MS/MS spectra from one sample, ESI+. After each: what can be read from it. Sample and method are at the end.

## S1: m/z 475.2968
Dominant (above 50% of base peak): 251.049,307.110 [C16H20O4P+],363.173 [C20H28O4P+]. Intermediate (15-50%): 308.116 [C16H21O4P+•]. Minor (below 15%): 121.102 [C9H13+],122.057,147.114,159.989,173.133,176.017,193.026,241.097 [C12H18O3P+],248.032,252.050,253.047,263.241,269.052,325.173,341.276,346.377,358.260,363.216,364.176,384.316,429.389,461.327,473.233,473.397.
ID: Tentative composition C28H44O4P+. Estimated probability 0.81. Eluted at 582 s.
Ranked candidates for C28H43O4P [M+H]+: CC(C)(C)CC(C)(C)c1ccc(OP(=O)(O)Oc2ccc(C(C)(C)CC(C)(C)C)cc2)cc1, p=0.35; bis(2,4-ditert-butylphenyl) hydrogen phosphate, CC(C)(C)c1ccc(OP(=O)(O)Oc2ccc(C(C)(C)C)cc2C(C)(C)C)c(C(C)(C)C)c1, p=0.09; other, p=0.56

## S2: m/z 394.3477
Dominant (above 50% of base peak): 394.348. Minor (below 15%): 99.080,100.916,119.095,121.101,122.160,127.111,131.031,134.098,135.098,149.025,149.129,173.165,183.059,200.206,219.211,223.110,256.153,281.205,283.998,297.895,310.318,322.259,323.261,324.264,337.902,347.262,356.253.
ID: Tentative composition C28H44N+. Eluted at 585 s.

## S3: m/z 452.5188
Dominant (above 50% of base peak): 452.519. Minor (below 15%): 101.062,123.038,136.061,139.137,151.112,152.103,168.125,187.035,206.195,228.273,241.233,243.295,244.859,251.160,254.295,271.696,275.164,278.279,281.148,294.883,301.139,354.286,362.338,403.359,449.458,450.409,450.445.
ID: Tentative composition C31H66N+. Eluted at 589 s.

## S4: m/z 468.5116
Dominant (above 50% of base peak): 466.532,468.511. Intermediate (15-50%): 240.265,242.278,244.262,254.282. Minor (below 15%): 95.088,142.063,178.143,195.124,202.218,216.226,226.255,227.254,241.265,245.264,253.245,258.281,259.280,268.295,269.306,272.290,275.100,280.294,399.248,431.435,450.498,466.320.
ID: Tentative composition C31H66NO+. This scan alone may not settle the call. Eluted at 602 s.

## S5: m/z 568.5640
Dominant (above 50% of base peak): 282.315 [C19H40N+]. Intermediate (15-50%): 128.142 [C8H18N+],142.160 [C9H20N+],156.175 [C10H22N+],170.190 [C11H24N+],198.220 [C13H28N+],264.267 [C18H34N+],394.435,410.434 [C27H56NO+],424.452 [C28H58NO+],426.427 [C27H56NO2+],438.463,452.478. Minor (below 15%): 133.084,184.203,243.178,268.296,269.308,286.304,296.329,311.297,324.354,408.422 [C27H54NO+],408.458 [C28H58N+],422.463,453.487,454.467,480.520.
ID: Tentative composition C36H74NO3+. This scan alone may not settle the call. Estimated probability 0.73. Eluted at 602 s.

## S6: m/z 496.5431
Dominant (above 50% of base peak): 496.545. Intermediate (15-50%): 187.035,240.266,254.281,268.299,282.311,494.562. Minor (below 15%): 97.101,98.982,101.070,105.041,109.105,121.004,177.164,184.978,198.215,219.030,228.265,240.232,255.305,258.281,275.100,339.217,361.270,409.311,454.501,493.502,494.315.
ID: Tentative composition C33H70NO+. This scan alone may not settle the call. Eluted at 602 s.

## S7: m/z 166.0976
Dominant (above 50% of base peak): 124.088 [C6H10N3+ loss of C2H2O]. Intermediate (15-50%): 107.062,123.076. Minor (below 15%): 76.102,91.052,104.061,108.055 [C5H6N3+ loss of C3H6O],109.074,109.088,122.085,125.093,132.068,136.084,137.083,139.120.
ID: Ion C8H12N3O+, likely [M+H]+ of C8H11N3O; structure open. Class: Organonitrogen compounds. This scan alone may not settle the call. Estimated probability 0.84. Eluted at 607 s.

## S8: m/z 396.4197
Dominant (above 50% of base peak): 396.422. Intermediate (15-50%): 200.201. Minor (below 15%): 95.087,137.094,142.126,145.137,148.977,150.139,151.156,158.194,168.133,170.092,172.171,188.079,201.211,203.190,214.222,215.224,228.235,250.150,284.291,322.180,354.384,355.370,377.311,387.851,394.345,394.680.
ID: Tentative composition C26H54NO+. Eluted at 616 s.

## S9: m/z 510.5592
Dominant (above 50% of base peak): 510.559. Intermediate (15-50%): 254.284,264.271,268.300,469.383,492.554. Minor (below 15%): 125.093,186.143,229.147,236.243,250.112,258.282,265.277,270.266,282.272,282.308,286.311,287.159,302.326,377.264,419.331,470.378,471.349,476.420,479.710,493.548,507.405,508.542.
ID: Tentative composition C34H72NO+. This scan alone may not settle the call. Eluted at 617 s.

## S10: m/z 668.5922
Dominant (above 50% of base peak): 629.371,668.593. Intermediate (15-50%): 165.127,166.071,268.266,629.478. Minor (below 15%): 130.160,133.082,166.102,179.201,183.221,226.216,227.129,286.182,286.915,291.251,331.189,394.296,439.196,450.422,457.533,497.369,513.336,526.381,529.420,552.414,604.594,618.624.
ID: Tentative composition C42H79NNaO3+. This ion alone may not settle the call. Eluted at 619 s.

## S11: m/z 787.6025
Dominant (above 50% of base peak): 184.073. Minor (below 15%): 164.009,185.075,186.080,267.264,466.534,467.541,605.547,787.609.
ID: Tentative composition C44H85NO8P+. The selected precursor is its M+1 isotope peak. Estimated probability 0.67. Eluted at 625 s.

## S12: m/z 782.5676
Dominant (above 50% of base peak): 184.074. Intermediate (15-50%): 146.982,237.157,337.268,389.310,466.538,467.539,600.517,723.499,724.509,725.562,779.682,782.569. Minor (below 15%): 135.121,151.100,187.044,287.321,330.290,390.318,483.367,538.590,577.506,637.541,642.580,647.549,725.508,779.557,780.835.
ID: Likely the lipid PC 36:4 (C44H80NO8P, [M+H]+). Eluted at 628 s.

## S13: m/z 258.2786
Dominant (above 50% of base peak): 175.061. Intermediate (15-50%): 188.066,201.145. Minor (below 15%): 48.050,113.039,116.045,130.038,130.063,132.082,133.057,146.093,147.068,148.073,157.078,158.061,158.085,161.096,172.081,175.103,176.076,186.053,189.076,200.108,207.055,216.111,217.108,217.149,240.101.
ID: Tentative composition C16H36NO+. Much of the strong signal is not assigned to this ion. Eluted at 631 s.

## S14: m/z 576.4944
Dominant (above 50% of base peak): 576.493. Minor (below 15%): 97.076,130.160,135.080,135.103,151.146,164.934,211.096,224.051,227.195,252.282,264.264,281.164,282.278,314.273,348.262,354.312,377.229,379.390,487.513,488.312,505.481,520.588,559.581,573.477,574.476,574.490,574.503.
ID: Tentative composition C34H67NNaO4+. This ion alone may not settle the call. Eluted at 631 s.

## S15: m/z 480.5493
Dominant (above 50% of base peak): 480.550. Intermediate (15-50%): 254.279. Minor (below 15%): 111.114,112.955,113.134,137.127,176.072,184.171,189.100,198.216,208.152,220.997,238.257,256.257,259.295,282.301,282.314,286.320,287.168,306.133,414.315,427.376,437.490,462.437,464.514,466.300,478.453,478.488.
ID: Tentative composition C33H70N+. Eluted at 632 s.

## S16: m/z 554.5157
Dominant (above 50% of base peak): 264.269 [C18H34N+]. Intermediate (15-50%): 252.269 [C17H34N+],253.271,265.271,282.281. Minor (below 15%): 97.103,110.104,111.080 [C7H11O+],121.099,125.128,136.120,141.090,165.166,169.119,211.207 [C14H27O+],245.228,248.255,256.278,263.240,264.305,272.264,274.183,283.294,288.292,297.333,299.231,518.502.
ID: Likely the lipid Cer 34:1;O3 (C34H67NO4, [M+H]+). Estimated probability 0.74. Eluted at 637 s.

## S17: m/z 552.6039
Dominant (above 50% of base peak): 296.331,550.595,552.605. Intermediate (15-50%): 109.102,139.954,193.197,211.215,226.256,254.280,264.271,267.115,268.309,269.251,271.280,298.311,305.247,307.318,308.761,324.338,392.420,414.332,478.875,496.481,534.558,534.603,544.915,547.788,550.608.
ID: Tentative composition C37H78NO+. This scan alone may not settle the call. Much of the strong signal is not assigned to this ion. Eluted at 647 s.

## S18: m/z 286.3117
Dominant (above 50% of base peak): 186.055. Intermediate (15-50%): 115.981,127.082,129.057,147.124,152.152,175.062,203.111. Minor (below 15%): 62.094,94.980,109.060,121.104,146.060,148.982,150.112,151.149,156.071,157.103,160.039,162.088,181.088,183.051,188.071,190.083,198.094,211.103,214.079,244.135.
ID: Tentative composition C18H40NO+. This scan alone may not settle the call. Much of the strong signal is not assigned to this ion. Eluted at 656 s.

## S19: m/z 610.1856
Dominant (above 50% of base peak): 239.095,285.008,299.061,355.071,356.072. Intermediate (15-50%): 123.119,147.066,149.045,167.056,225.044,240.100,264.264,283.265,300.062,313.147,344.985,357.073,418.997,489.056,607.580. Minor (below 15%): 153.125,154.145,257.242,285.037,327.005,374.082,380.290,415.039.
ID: Reads as siloxane background ion. This scan alone may not settle the call. Estimated probability 0.93. Eluted at 657 s.

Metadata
Study organism: Pseudomonas aeruginosa group
MS platform: maXis
Material: sputum culture in artificial CF medium
Health: cystic fibrosis
Setting: pH 6
Study: WinCF pH Experiments
MassIVE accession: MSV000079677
